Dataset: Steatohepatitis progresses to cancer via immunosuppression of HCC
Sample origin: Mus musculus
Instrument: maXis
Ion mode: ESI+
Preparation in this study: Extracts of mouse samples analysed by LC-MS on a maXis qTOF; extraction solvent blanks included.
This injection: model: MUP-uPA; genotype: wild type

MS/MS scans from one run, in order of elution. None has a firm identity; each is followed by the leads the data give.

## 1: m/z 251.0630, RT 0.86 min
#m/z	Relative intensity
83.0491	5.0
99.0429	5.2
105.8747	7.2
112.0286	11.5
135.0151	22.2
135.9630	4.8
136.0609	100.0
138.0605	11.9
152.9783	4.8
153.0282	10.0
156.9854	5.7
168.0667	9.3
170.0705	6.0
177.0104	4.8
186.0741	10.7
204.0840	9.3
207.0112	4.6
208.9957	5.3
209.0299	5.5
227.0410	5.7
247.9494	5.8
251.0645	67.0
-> Best ion formula, uncertain: C9H12N2NaO5+. Another ion of the same compound would help confirm this.
Peaks:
  83.0491: C5H7O+
  135.0151: C4H4N2NaO2+
  136.0609: C4H10NO4+
  152.9783: C4H2NaO5+ loss of C5H10N2
  156.9854: C2H2N2NaO5+ loss of C7H10
  168.0667: C8H10NO3+ loss of CH2NNaO2
  186.0741: C8H12NO4+ loss of CNNaO
  251.0645: C9H12N2NaO5+ (precursor)

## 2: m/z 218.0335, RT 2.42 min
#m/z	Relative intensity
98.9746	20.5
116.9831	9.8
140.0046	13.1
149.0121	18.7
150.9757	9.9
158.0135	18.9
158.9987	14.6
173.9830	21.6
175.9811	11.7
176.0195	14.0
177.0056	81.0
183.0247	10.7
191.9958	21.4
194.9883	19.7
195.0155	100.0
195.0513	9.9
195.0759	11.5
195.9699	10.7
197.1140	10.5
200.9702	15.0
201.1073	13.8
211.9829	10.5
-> Losses from the precursor: C2H4O2 to 158.0135. Formula: undetermined. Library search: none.

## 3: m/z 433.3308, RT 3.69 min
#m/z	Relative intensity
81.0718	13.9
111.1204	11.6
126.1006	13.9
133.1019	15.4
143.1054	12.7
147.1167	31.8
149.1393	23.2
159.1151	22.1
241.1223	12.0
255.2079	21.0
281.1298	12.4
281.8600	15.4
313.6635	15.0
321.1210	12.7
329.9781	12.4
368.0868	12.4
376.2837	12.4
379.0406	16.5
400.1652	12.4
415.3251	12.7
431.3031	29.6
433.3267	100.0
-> Best ion formula, uncertain: C27H45O4+. Some main peaks are unassigned, so the spectrum may be mixed.

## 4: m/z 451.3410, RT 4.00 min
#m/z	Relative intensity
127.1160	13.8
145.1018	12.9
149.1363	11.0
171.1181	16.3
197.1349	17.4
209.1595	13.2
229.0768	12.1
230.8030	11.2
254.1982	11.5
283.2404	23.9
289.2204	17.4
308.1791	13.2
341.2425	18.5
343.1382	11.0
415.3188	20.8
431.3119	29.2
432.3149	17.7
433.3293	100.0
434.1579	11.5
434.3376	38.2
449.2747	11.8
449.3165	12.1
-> Best ion formula, uncertain: C27H47O5+. Some main peaks are unassigned, so the spectrum may be mixed.

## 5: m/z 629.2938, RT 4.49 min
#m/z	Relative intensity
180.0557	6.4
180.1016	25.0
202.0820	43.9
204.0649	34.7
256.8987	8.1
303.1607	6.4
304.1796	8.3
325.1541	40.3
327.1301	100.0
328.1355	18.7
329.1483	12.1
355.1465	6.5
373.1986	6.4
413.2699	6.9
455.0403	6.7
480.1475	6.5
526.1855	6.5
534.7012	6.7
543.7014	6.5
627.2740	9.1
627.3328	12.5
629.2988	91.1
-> Ion C33H42N4NaO7+, likely [M+Na]+ of C33H42N4O7; structure open. Another ion of the same compound would help confirm this.
Peaks:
  180.0557: C11H6N3+
  180.1016: C10H14NO2+
  526.1855: C29H29NNaO7+
  629.2988: C33H42N4NaO7+ (precursor)

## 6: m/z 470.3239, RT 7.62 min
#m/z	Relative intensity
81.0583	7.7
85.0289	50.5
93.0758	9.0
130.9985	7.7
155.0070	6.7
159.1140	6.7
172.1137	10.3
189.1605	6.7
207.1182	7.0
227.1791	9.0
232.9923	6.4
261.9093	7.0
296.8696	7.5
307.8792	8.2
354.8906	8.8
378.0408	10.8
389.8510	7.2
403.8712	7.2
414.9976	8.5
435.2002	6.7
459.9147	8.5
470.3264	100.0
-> Best ion formula, uncertain: C27H45NNaO4+. Another ion of the same compound would help confirm this.

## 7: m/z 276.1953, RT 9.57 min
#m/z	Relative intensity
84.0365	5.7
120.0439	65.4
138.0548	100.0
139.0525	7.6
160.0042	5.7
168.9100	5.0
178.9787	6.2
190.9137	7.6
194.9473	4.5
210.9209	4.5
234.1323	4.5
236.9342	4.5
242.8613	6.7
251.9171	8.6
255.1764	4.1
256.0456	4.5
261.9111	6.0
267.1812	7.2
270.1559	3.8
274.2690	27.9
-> [M+H]+ of C17H25NO2, probably Menthyl anthranilate, CC1CCC(C(C)C)C(OC(=O)c2ccccc2N)C1. Class: Prenol lipids.
Chance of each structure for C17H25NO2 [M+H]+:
  Menthyl anthranilate, CC1CCC(C(C)C)C(OC(=O)c2ccccc2N)C1 (0.70)
  Citronellyl anthranilate, CC(C)=CCCC(C)CCOC(=O)c1ccccc1N (0.05)
  not listed (0.25)
Peaks:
  120.0439: C7H6NO+ (piece *C(=O)c1ccccc1N)
  138.0548: C7H8NO2+ (piece *OC(=O)c1ccccc1N)
  139.0525: C11H7+
